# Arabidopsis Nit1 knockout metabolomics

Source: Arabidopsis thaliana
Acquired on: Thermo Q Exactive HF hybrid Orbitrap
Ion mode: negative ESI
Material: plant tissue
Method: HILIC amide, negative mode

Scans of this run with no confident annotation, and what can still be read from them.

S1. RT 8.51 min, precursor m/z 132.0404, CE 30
strong (>30%): 72.0078 [C2H2NO2-] 89.0344 [C2H5N2O2-]
Identity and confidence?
C3H6N3O3-; most likely C3H7N3O3 as [M-H]-. No structure assigned. A better scan would help confirm this. (p = 0.78).
Ranked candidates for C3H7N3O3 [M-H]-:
  2-ureidoglycine, NC(=O)NC(N)C(=O)O (12%)
  2-(carbamoylamino)-2-hydroxyacetamide, NC(=O)NC(O)C(N)=O (6%)
  2-(2-carbamoylhydrazinyl)acetic acid, NC(=O)NNCC(=O)O (4%)
  N-(Carboxyaminomethyl)urea, NC(=O)NCNC(=O)O (3%)
  something else (75%)

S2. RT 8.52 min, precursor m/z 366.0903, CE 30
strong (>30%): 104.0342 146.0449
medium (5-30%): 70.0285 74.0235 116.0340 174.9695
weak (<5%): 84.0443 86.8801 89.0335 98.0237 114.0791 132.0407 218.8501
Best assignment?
Low-mass fragments fit 116.0340 C4H6NO3-, 104.0342 C3H6NO3-, 74.0235 C2H4NO2-, 70.0285 C3H4NO-. Commonly read as 74.0235 (glycinate), though other structures fit. No confident formula. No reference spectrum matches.

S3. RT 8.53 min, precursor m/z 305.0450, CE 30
strong (>30%): 160.0065 [C5H6NO3S-] 165.0661 [C8H9N2O2-] 225.0515 253.0466 305.0451 [precursor]
medium (5-30%): 58.0284 [C2H4NO-] 74.0235 [C2H4NO2-] 96.0443 [C5H6NO-] 97.0392 [C4H5N2O-] 98.0234 [C4H4NO2-] 99.0553 [C4H7N2O-] 100.0028 [C3H2NO3-] 108.0445 [C6H6NO-] 112.0393 [C5H6NO2-] 112.0755 [C6H10NO-] 124.0395 [C6H6NO2-] 125.0346 [C5H5N2O2-] 127.0502 [C5H7N2O2-] 137.0710 [C7H9N2O-] 139.0505 [C6H7N2O2-] 140.0709 [C7H10NO2-] 143.0452 [C5H7N2O3-] 147.0548 [C8H7N2O-] 152.0345 [C7H6NO3-] 155.0816 [C7H11N2O2-] 163.0501 [C8H7N2O2-] 178.0139 181.0611 [C8H9N2O3-] 183.0765 [C8H11N2O3-] 191.0450 [C9H7N2O3-] 196.0244 [C8H6NO5-] 209.0564 [C9H9N2O4-] 227.0668 [C9H11N2O5-] 259.0400 271.0576 287.0332 [C10H11N2O6S-]
What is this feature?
Best ion formula, uncertain: C10H13N2O7S-. (p = 0.81)

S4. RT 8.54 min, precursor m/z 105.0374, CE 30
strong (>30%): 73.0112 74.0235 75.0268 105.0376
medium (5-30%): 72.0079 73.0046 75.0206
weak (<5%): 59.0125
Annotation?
Losses from the precursor: CH2O to 75.0268, CH4O to 73.0112. No confident formula. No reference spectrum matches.

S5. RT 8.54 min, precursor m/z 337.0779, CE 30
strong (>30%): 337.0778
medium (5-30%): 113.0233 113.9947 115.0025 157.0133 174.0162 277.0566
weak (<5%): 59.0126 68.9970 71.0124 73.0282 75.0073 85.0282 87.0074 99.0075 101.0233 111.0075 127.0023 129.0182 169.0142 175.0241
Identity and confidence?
Losses from the precursor: C6H12O6 to 157.0133. Low-mass fragments fit 127.0023 C5H3O4-, 115.0025 C4H3O4-, 113.0233 C5H5O3-, 101.0233 C4H5O3-, 99.0075 C4H3O3-, 85.0282 C4H5O2-. Commonly read as 113.0233 (hexuronic acid or hexose fragment), though other structures fit. Candidate ion formulas, none certain: C13H13N4O7- 0.22. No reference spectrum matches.

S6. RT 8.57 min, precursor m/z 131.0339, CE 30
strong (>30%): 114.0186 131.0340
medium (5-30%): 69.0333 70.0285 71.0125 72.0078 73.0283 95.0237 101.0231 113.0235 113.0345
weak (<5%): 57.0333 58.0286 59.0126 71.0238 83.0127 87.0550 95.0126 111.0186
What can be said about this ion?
Best ion formula, uncertain: C5H7O4-.

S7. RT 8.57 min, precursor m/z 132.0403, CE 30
strong (>30%): 72.0078 [C2H2NO2-] 89.0344 [C2H5N2O2-]
weak (<5%): 54.8732
Which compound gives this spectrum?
C3H6N3O3-; most likely C3H7N3O3 as [M-H]-. No structure assigned. A better scan would help confirm this. (p = 0.77).
Ranked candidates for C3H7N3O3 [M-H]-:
  2-ureidoglycine, NC(=O)NC(N)C(=O)O (12%)
  2-(carbamoylamino)-2-hydroxyacetamide, NC(=O)NC(O)C(N)=O (6%)
  2-(2-carbamoylhydrazinyl)acetic acid, NC(=O)NNCC(=O)O (4%)
  N-(Carboxyaminomethyl)urea, NC(=O)NCNC(=O)O (3%)
  something else (75%)

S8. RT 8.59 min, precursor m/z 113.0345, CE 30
strong (>30%): 113.0345 [precursor]
medium (5-30%): 95.0239 [C4H3N2O-] 96.0079 [C4H2NO2-]
weak (<5%): 58.0285 70.0285 [C3H4NO-] 71.0238 [C2H3N2O-] 85.0394 [C3H5N2O-] 97.0157 [C4H3NO2-•]
What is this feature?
C4H5N2O2-; most likely C4H6N2O2 as [M-H]-. No structure assigned. (p = 0.88).
Ranked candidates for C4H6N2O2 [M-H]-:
  3-amino-5-hydroxy-3,4-dihydropyrrol-2-one, NC1CC(O)=NC1=O (14%)
  1,6-dihydropyrimidine-2,6-diol, OC1=NC=CC(O)N1 (5%)
  2,5-Diketopiperazine, OC1=NCC(O)=NC1 (4%)
  something else (77%)

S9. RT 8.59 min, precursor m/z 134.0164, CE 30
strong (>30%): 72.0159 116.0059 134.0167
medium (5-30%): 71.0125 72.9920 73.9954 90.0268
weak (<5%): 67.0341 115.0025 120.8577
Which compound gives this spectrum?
Best ion formula, uncertain: C4H5O5-. What was isolated is the M+1 isotope of that ion.

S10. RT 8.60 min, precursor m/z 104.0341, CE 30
strong (>30%): 72.0078 [C2H2NO2-] 74.0235 [C2H4NO2-] 104.0342 [precursor]
weak (<5%): 51.0748
Identity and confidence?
C3H6NO3-; most likely C3H7NO3 as [M-H]-. No structure assigned. (p = 0.90).
Ranked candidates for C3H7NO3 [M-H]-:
  SERINE, NC(CO)C(=O)O (16%)
  2,3-dihydroxypropanamide, NC(=O)C(O)CO (3%)
  something else (81%)

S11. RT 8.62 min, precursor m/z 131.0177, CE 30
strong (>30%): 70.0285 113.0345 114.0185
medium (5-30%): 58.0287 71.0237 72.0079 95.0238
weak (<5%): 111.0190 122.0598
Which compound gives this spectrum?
No confident formula. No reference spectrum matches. The spectrum may be mixed.

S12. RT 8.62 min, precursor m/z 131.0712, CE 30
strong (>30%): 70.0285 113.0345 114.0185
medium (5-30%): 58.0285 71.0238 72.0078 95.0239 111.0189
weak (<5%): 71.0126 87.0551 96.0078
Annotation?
Best ion formula, uncertain: C6H11O3-. Much of the strong signal is not assigned to this ion. The spectrum may be mixed.

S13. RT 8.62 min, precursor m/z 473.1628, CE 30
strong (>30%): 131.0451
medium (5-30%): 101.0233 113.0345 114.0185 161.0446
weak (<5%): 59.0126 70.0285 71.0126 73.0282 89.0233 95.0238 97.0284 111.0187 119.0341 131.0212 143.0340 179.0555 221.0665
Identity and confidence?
Low-mass fragments fit 114.0185 C4H4NO3-, 101.0233 C4H5O3-. No confident formula. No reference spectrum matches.

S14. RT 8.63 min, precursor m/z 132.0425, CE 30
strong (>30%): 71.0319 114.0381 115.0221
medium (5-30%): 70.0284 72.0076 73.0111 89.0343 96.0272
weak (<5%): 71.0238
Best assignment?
C3H6N3O3-; most likely C3H7N3O3 as [M-H]-. No structure assigned. Much of the strong signal is not assigned to this ion. The spectrum may be mixed.

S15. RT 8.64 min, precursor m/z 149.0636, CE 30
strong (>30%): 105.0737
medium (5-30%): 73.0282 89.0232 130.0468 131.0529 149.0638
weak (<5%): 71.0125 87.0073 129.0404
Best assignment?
Losses from the precursor: H2O to 131.0529, CO2 to 105.0737. Candidate ion formulas, none certain: C6H13O2S- 0.73. If right, neutral C6H14O2S, [M-H]-. Under C6H13O2S-: peaks explained: 131.0529 C6H11OS-, 105.0737 C5H13S-, 73.0282 C3H5O2-. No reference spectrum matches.

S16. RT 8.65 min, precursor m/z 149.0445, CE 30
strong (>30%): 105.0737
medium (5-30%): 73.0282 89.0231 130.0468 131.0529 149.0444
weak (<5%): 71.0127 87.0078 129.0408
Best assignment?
Best ion formula, uncertain: C5H9O5-. A better scan would help confirm this. Much of the strong signal is not assigned to this ion. The spectrum may be mixed.
